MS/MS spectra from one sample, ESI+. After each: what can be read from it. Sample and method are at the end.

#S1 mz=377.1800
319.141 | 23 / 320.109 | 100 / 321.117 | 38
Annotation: Neutral losses: C4H8 to 321.117. Candidate ion formulas, none certain: C21H29O4S+ (score 0.39, explains 93%); C15H30NaO9+ (score 0.10, explains 93%). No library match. It comes off at 19.8 min.

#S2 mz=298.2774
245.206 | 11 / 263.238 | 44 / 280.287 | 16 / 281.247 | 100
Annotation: The ion is C18H36NO2+. It comes off at 19.8 min.

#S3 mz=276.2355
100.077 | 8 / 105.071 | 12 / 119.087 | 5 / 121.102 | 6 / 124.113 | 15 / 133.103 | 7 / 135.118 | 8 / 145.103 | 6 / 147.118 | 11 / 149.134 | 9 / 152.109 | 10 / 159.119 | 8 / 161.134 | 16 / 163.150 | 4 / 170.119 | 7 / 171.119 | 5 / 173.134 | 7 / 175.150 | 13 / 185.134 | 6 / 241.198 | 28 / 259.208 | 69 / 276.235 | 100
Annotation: Tentatively the lipid FA 18:4 amide (C18H29NO, [M+H]+). (p = 0.79). It comes off at 19.9 min.
Annotated peaks: 100.077 C5H10NO+; 105.071 C8H9+; 119.087 C9H11+; 121.102 C9H13+; 124.113 C8H14N+; 133.103 C10H13+; 135.118 C10H15+; 145.103 C11H13+; 147.118 C11H15+; 149.134 C11H17+; 152.109 C9H14NO+; 159.119 C12H15+; 161.134 C12H17+; 163.150 C12H19+; 173.134 C13H17+; 175.150 C13H19+; 241.198 C18H25+ (loss of H2O + NH3); 259.208 C18H27O+ (loss of NH3); 276.235 precursor

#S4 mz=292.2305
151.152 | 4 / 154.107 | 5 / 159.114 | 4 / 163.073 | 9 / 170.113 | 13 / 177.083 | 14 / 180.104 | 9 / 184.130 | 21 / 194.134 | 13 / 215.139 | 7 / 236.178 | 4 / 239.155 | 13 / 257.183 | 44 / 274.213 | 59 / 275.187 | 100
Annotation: Ion formula probably C18H30NO2+. A better scan would help confirm this. Much of the strong signal is not assigned to this ion. It comes off at 20.0 min.

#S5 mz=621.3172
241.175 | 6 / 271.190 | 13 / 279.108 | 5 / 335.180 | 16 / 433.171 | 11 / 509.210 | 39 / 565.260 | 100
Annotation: Likely formula C33H50O7P2 ([M+H]+, ion C33H51O7P2+). Likely class: Benzene and substituted derivatives. A better scan would help confirm this. (p = 0.89). It comes off at 20.2 min.
Possible structures for C33H50O7P2 [M+H]+ (probability): 0.29 CC(C)(C)c1ccc(OP2OCC3(CO2)COP(=O)(Oc2ccc(C(C)(C)C)cc2C(C)(C)C)OC3)c(C(C)(C)C)c1; 0.03 CC(C)(C)c1ccc(OP2(=O)OCC3(CO2)COP(=O)(c2ccc(C(C)(C)C)cc2C(C)(C)C)OC3)c(C(C)(C)C)c1 (in silico); 0.68 other
Annotated peaks: 433.171 C23H31O4P2+; 565.260 C29H43O7P2+ (loss of C4H8)

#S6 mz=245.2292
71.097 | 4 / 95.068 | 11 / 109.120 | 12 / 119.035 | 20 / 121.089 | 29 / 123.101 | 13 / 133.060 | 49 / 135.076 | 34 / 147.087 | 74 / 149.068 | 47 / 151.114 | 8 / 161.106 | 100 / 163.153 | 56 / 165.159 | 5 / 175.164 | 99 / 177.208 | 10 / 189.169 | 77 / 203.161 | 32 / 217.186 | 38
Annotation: The ion is C18H29+. A better scan would help confirm this. Much of the strong signal is not assigned to this ion. It comes off at 20.3 min.

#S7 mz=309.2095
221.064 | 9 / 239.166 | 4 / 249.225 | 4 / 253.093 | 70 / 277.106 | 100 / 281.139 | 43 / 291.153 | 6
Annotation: The ion is C18H29O4+. A better scan would help confirm this. Much of the strong signal is not assigned to this ion. It comes off at 20.4 min.

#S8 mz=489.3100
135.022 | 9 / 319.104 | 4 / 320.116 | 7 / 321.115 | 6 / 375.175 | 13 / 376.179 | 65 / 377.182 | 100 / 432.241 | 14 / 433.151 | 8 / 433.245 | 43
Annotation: Neutral losses: C4H8 to 433.245. Candidate ion formulas, none certain: C25H45O9+ (score 0.40, explains 69%). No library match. It comes off at 20.5 min.

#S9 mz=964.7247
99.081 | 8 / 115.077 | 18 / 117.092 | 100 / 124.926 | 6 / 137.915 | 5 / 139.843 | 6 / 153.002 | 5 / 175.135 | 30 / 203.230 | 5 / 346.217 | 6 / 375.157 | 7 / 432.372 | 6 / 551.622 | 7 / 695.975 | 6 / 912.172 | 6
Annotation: Likely CC(O)COC(C)COC(C)COC(C)COC(C)COC(C)COC(C)COC(C)COC(C)COC(C)COC(C)COC(C)COC(C)COC(C)COC(C)COC(C)CO (C48H98O17, [M+NH4]+). (p = 0.72). It comes off at 20.5 min.
Possible structures for C48H98O17 [M+NH4]+ (probability): 0.72 CC(O)COC(C)COC(C)COC(C)COC(C)COC(C)COC(C)COC(C)COC(C)COC(C)COC(C)COC(C)COC(C)COC(C)COC(C)COC(C)CO; 0.28 other
Annotated peaks: 99.081 C6H11O+; 115.077 C6H11O2+; 117.092 C6H13O2+; 175.135 C9H19O3+; 432.372 C24H50NO5+; 551.622 C38H79O+

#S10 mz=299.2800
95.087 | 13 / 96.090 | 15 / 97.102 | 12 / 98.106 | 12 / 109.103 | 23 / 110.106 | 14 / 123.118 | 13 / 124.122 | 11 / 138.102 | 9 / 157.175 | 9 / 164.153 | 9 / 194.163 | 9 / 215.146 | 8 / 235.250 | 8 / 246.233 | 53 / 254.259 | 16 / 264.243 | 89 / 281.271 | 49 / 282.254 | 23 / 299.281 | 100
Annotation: Ion formula probably C18H36NO2+. What was isolated is the M+1 isotope of that ion. It comes off at 20.9 min.

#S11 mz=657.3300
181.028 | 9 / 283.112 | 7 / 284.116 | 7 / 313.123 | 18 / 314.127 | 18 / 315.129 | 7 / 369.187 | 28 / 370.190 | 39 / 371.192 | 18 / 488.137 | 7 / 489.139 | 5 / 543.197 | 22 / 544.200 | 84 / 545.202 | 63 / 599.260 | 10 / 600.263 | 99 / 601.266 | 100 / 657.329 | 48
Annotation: Neutral losses: C4H8 to 601.266. Formula: undetermined. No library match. It comes off at 20.9 min.

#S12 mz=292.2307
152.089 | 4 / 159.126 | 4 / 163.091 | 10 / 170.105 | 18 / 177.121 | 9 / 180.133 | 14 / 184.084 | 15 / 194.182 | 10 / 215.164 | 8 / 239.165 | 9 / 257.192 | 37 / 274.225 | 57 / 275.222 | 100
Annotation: Ion formula probably C18H30NO2+. It comes off at 21.0 min.

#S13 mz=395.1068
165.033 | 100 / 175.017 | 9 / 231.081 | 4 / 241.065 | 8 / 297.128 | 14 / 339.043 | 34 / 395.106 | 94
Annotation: Neutral losses: C4H8 to 339.043, H3PO4 to 297.128. Formula: undetermined. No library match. It comes off at 21.1 min.

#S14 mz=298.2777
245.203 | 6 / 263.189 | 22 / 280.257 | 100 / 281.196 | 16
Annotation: Ion formula probably C18H36NO2+. Much of the strong signal is not assigned to this ion. It comes off at 21.2 min.

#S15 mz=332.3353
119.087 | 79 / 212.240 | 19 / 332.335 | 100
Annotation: Likely dodecyl-[(4-ethylphenyl)methyl]-dimethylazanium, CCCCCCCCCCCC[N+](C)(C)Cc1ccc(CC)cc1 or a close isomer (C23H42N, [M]+). (p = 0.72). It comes off at 21.2 min.
Possible structures for C23H42N [M]+ (probability): 0.72 dodecyl-[(4-ethylphenyl)methyl]-dimethylazanium, CCCCCCCCCCCC[N+](C)(C)Cc1ccc(CC)cc1; 0.28 other
Annotated peaks: 119.087 C9H11+; 212.240 C14H30N+; 332.335 precursor

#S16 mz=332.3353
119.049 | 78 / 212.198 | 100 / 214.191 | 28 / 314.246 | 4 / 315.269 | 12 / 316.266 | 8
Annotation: The ion is C23H42N+. A better scan would help confirm this. Much of the strong signal is not assigned to this ion. It comes off at 21.2 min.

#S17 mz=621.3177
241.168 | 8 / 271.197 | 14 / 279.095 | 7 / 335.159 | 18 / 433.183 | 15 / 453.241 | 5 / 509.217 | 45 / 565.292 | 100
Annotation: Likely formula C33H50O7P2 ([M+H]+, ion C33H51O7P2+). Likely class: Benzene and substituted derivatives. A better scan would help confirm this. (p = 0.89). It comes off at 21.2 min.
Possible structures for C33H50O7P2 [M+H]+ (probability): 0.29 CC(C)(C)c1ccc(OP2OCC3(CO2)COP(=O)(Oc2ccc(C(C)(C)C)cc2C(C)(C)C)OC3)c(C(C)(C)C)c1; 0.03 CC(C)(C)c1ccc(OP2(=O)OCC3(CO2)COP(=O)(c2ccc(C(C)(C)C)cc2C(C)(C)C)OC3)c(C(C)(C)C)c1 (in silico); 0.68 other
Annotated peaks: 565.292 C30H47O6P2+ (loss of C3H4O)

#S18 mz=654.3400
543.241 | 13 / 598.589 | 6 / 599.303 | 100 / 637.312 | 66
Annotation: Neutral losses: NH3 to 637.312. Candidate ion formulas, none certain: C35H48N3O9+ (score 0.10, explains 86%). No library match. It comes off at 21.4 min.

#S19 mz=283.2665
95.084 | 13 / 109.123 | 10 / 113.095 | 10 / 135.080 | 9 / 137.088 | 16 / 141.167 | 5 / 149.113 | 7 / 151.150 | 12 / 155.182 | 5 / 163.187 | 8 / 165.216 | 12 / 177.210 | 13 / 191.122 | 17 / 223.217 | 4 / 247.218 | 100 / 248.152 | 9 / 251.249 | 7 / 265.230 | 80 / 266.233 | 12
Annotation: The ion is C18H35O2+. A better scan would help confirm this. Much of the strong signal is not assigned to this ion. It comes off at 21.8 min.

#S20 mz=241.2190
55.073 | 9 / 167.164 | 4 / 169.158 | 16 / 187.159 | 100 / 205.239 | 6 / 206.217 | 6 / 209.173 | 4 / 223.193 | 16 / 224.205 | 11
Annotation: The ion is C15H29O2+. A better scan would help confirm this. Much of the strong signal is not assigned to this ion. It comes off at 21.8 min.

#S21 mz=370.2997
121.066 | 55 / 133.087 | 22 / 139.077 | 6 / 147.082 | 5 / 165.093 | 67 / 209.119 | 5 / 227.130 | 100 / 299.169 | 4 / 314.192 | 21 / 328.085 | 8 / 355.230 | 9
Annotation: Likely formula C21H36O4 ([M+NH4]+, ion C21H40NO4+). (p = 0.78). It comes off at 21.9 min.
Annotated peaks: 121.066 C8H9O+; 139.077 C8H11O2+; 147.082 C10H11O+; 165.093 C10H13O2+; 227.130 C12H19O4+

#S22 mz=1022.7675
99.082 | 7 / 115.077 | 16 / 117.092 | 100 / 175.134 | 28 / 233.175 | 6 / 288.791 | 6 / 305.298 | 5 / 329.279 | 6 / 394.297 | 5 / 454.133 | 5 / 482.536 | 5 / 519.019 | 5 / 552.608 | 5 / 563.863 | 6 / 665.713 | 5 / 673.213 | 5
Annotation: [M+NH4]+ of C51H104O18; best candidate, uncertain: CC(O)COC(C)COC(C)COC(C)COC(C)COC(C)COC(C)COC(C)COC(C)COC(C)COC(C)COC(C)COC(C)COC(C)COC(C)COC(C)COC(C)CO. (p = 0.57). It comes off at 21.9 min.
Possible structures for C51H104O18 [M+NH4]+ (probability): 0.57 CC(O)COC(C)COC(C)COC(C)COC(C)COC(C)COC(C)COC(C)COC(C)COC(C)COC(C)COC(C)COC(C)COC(C)COC(C)COC(C)COC(C)CO; 0.43 other
Annotated peaks: 99.082 C6H11O+; 115.077 C6H11O2+; 117.092 C6H13O2+; 175.134 C9H19O3+; 233.175 C12H25O4+; 482.536 C32H68NO+

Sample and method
Organism: Mus musculus
Instrument: LTQ Orbitrap Velos
Preparation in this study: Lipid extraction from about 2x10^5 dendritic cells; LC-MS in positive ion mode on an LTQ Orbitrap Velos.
Material: dendritic cells
Treatment: West Nile virus wild type (WNV-NY)
Time: 4 h
Method: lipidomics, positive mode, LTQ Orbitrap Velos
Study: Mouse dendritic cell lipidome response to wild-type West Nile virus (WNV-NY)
Tags: omics, proteomics, West Nile virus
